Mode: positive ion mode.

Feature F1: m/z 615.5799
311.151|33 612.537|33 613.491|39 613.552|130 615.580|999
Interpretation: Ion formula C38H76N2NaO2+; adduct and structure open. This ion alone may not settle the call. tR 11.3 min.

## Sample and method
Instrument: maXis
Preparation in this study: C18 reversed-phase UHPLC, Bruker maXis Impact QTOF, positive polarity LC-MS/MS; SEED and FoodOmics gradients.
This injection: dose: 0.5 mg/mL; run type: standard; material: glyphosate
Title: glyphosate commercial standard
Keywords: glyphosate, herbicide
